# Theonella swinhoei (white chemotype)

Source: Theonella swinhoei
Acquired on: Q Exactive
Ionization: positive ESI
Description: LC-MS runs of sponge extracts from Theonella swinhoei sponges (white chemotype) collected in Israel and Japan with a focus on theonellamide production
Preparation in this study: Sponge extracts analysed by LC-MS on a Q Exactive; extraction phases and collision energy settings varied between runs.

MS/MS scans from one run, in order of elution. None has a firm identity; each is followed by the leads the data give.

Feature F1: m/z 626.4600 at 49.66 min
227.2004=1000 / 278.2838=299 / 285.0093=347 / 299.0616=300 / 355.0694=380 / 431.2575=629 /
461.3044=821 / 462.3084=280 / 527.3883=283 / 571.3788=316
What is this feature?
Reads as siloxane background ion. A better scan would help confirm this. Confidence 0.93.

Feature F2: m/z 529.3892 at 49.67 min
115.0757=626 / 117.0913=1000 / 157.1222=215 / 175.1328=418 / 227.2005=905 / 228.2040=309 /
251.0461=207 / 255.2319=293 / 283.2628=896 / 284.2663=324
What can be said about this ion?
Small ions: 117.0913 C6H13O2+, 115.0757 C6H11O2+.

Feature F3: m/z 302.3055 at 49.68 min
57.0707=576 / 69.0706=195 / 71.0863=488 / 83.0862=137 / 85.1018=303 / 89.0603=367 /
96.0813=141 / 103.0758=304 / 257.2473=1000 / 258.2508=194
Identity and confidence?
Small ions: 103.0758 C5H11O2+, 96.0813 C6H10N+, 89.0603 C4H9O2+, 85.1018 C6H13+, 83.0862 C6H11+, 71.0863 C5H11+, 69.0706 C5H9+, 57.0707 C4H9+. Often a marker: 89.0603 (polyethylene glycol unit); isomers are possible.

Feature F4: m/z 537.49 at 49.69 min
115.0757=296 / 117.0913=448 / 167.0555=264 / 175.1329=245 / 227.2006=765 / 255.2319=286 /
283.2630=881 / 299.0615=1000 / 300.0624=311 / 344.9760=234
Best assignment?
Small ions: 117.0913 C6H13O2+, 115.0757 C6H11O2+.

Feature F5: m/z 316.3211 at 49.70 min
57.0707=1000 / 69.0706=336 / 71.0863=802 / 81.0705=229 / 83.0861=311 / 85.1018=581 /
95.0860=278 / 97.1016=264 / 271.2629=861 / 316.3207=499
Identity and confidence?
Small ions: 97.1016 C7H13+, 95.0860 C7H11+, 85.1018 C6H13+, 83.0861 C6H11+, 81.0705 C6H9+, 71.0863 C5H11+, 69.0706 C5H9+, 57.0707 C4H9+.

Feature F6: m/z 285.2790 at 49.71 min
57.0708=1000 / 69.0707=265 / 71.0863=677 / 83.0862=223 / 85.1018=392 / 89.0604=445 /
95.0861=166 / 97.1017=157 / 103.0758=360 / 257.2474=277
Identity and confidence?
Small ions: 103.0758 C5H11O2+, 97.1017 C7H13+, 89.0604 C4H9O2+, 85.1018 C6H13+, 83.0862 C6H11+, 71.0863 C5H11+, 69.0707 C5H9+, 57.0708 C4H9+. Often a marker: 89.0604 (polyethylene glycol unit); isomers are possible. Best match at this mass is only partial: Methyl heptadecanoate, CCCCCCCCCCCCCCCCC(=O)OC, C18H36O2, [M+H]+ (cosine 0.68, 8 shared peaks).

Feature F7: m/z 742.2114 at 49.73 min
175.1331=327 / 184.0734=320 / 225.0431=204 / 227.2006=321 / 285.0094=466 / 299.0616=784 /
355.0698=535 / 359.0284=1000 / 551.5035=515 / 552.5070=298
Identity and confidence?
Reads as siloxane background ion. Confidence 0.95.

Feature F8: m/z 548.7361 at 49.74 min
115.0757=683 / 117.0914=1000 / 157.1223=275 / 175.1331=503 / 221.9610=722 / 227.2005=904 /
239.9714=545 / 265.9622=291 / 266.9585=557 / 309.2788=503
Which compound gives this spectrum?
Small ions: 117.0914 C6H13O2+, 115.0757 C6H11O2+.

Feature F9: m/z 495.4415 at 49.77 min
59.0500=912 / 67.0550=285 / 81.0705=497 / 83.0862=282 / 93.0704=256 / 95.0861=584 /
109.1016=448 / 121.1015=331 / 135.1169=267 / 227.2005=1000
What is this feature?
Small ions: 135.1169 C10H15+, 121.1015 C9H13+, 109.1016 C8H13+, 95.0861 C7H11+, 93.0704 C7H9+, 83.0862 C6H11+, 81.0705 C6H9+, 67.0550 C5H7+, 59.0500 C3H7O+.

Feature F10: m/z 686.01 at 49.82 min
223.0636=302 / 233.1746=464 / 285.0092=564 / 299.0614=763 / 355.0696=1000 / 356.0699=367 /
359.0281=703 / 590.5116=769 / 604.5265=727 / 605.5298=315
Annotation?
Reads as siloxane background ion. Confidence 0.95.

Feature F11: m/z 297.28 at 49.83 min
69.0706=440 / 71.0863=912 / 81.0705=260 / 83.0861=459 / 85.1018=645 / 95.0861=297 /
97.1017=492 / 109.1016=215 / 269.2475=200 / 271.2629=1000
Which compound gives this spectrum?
Small ions: 109.1016 C8H13+, 97.1017 C7H13+, 95.0861 C7H11+, 85.1018 C6H13+, 83.0861 C6H11+, 81.0705 C6H9+, 71.0863 C5H11+, 69.0706 C5H9+.

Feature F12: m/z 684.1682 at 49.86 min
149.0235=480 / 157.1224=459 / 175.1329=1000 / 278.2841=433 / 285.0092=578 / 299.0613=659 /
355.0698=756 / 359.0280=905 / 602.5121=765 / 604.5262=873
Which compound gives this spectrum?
Reads as siloxane background ion. Confidence 0.95.

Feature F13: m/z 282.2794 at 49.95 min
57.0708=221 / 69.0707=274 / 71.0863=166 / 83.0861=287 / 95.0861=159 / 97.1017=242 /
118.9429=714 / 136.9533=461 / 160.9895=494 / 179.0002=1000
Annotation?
Small ions: 97.1017 C7H13+, 95.0861 C7H11+, 83.0861 C6H11+, 71.0863 C5H11+, 69.0707 C5H9+, 57.0708 C4H9+.

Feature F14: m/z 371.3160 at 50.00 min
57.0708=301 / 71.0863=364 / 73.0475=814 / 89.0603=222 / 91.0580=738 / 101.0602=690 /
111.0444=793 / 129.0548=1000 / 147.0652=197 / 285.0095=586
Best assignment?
Small ions: 111.0444 C6H7O2+, 101.0602 C5H9O2+, 89.0603 C4H9O2+, 71.0863 C5H11+, 57.0708 C4H9+. Often a marker: 89.0603 (polyethylene glycol unit); isomers are possible.

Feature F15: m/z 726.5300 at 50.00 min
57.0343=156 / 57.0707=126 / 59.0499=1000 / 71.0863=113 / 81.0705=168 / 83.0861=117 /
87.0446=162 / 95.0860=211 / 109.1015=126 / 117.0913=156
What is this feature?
Small ions: 117.0913 C6H13O2+, 109.1015 C8H13+, 95.0860 C7H11+, 87.0446 C4H7O2+, 83.0861 C6H11+, 81.0705 C6H9+, 71.0863 C5H11+, 59.0499 C3H7O+, 57.0707 C4H9+, 57.0343 C3H5O+.

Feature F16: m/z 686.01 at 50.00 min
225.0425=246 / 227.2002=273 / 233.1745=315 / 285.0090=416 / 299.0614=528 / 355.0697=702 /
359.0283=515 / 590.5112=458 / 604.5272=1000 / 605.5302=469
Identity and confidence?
Reads as siloxane background ion. Confidence 0.95.

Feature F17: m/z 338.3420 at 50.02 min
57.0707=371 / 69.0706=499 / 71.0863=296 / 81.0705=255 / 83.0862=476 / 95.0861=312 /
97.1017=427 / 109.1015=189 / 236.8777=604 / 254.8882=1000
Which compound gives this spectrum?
Small ions: 109.1015 C8H13+, 97.1017 C7H13+, 95.0861 C7H11+, 83.0862 C6H11+, 81.0705 C6H9+, 71.0863 C5H11+, 69.0706 C5H9+, 57.0707 C4H9+.

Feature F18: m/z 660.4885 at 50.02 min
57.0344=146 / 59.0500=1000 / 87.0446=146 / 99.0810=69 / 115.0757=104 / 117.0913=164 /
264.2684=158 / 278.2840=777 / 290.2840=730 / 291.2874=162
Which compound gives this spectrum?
Small ions: 117.0913 C6H13O2+, 115.0757 C6H11O2+, 99.0810 C6H11O+, 87.0446 C4H7O2+, 59.0500 C3H7O+, 57.0344 C3H5O+.

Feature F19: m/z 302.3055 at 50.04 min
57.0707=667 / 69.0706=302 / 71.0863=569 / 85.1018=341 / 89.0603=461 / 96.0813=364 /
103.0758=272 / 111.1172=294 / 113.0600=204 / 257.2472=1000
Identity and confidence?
Small ions: 103.0758 C5H11O2+, 96.0813 C6H10N+, 89.0603 C4H9O2+, 85.1018 C6H13+, 71.0863 C5H11+, 69.0706 C5H9+, 57.0707 C4H9+. Often a marker: 89.0603 (polyethylene glycol unit); isomers are possible.

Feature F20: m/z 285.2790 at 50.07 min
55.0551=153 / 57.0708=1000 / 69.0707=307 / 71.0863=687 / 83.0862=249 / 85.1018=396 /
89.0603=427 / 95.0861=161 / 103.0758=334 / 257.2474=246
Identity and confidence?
Small ions: 103.0758 C5H11O2+, 89.0603 C4H9O2+, 85.1018 C6H13+, 83.0862 C6H11+, 71.0863 C5H11+, 69.0707 C5H9+, 57.0708 C4H9+. Often a marker: 89.0603 (polyethylene glycol unit); isomers are possible.

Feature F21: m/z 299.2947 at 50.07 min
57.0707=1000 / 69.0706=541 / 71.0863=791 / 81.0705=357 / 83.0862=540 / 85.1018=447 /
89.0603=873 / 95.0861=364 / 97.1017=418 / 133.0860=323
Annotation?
Small ions: 97.1017 C7H13+, 95.0861 C7H11+, 89.0603 C4H9O2+, 85.1018 C6H13+, 83.0862 C6H11+, 81.0705 C6H9+, 71.0863 C5H11+, 69.0706 C5H9+, 57.0707 C4H9+. Often a marker: 89.0603 (polyethylene glycol unit); isomers are possible.

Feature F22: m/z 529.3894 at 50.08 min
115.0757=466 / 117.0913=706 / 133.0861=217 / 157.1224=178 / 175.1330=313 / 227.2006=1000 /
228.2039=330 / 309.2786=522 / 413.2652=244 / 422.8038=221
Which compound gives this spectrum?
Small ions: 117.0913 C6H13O2+, 115.0757 C6H11O2+.

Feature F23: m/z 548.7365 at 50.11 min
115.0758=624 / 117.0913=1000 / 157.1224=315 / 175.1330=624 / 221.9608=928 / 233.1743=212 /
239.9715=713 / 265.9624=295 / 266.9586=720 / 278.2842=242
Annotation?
Small ions: 117.0913 C6H13O2+, 115.0758 C6H11O2+.

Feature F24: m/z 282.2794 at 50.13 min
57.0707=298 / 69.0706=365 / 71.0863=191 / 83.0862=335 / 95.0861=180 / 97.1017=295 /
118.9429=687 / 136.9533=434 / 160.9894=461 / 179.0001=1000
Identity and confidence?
Small ions: 97.1017 C7H13+, 95.0861 C7H11+, 83.0862 C6H11+, 71.0863 C5H11+, 69.0706 C5H9+, 57.0707 C4H9+.

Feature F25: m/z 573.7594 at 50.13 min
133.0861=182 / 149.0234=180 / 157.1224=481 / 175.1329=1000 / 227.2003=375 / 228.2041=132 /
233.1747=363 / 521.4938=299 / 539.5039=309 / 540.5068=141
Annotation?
Unknown.

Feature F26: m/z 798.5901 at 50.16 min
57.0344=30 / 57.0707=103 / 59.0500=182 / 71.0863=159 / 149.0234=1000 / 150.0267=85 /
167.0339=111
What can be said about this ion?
Small ions: 71.0863 C5H11+, 59.0500 C3H7O+, 57.0707 C4H9+.

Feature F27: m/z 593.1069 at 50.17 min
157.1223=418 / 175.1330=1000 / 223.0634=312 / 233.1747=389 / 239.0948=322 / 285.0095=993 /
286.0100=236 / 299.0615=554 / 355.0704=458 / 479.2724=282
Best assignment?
Reads as siloxane background ion. Confidence 0.95.

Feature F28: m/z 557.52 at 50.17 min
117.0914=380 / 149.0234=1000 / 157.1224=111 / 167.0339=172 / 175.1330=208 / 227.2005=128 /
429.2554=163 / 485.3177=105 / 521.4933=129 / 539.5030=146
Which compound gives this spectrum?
Small ions: 117.0914 C6H13O2+.

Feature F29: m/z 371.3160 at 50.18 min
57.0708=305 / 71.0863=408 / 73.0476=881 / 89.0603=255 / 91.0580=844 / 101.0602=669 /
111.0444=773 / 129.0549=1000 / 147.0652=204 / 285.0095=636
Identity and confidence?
Small ions: 129.0549 C6H9O3+, 111.0444 C6H7O2+, 101.0602 C5H9O2+, 89.0603 C4H9O2+, 71.0863 C5H11+, 57.0708 C4H9+. Often a marker: 89.0603 (polyethylene glycol unit); isomers are possible.

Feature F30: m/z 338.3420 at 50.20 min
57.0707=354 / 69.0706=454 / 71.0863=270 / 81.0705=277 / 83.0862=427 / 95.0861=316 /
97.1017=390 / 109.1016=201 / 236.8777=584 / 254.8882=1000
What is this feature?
Small ions: 109.1016 C8H13+, 97.1017 C7H13+, 95.0861 C7H11+, 83.0862 C6H11+, 81.0705 C6H9+, 71.0863 C5H11+, 69.0706 C5H9+, 57.0707 C4H9+.

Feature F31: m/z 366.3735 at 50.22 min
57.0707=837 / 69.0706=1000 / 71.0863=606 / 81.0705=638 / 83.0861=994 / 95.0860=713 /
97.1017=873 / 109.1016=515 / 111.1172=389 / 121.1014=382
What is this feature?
Small ions: 121.1014 C9H13+, 111.1172 C8H15+, 109.1016 C8H13+, 97.1017 C7H13+, 95.0860 C7H11+, 83.0861 C6H11+, 81.0705 C6H9+, 71.0863 C5H11+, 69.0706 C5H9+, 57.0707 C4H9+.

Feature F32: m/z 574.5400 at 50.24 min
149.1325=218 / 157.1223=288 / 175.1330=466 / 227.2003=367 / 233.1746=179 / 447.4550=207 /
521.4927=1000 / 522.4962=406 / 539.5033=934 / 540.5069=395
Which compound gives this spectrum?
Unassigned.

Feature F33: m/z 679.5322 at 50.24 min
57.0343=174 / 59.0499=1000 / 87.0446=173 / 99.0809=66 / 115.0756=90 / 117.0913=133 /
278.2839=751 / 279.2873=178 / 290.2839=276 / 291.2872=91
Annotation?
Small ions: 117.0913 C6H13O2+, 115.0756 C6H11O2+, 99.0809 C6H11O+, 87.0446 C4H7O2+, 59.0499 C3H7O+, 57.0343 C3H5O+.

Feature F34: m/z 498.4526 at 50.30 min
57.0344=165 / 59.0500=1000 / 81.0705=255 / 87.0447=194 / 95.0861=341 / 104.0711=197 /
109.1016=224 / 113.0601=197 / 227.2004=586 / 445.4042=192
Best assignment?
Small ions: 113.0601 C6H9O2+, 109.1016 C8H13+, 104.0711 C4H10NO2+, 95.0861 C7H11+, 87.0447 C4H7O2+, 81.0705 C6H9+, 59.0500 C3H7O+, 57.0344 C3H5O+.
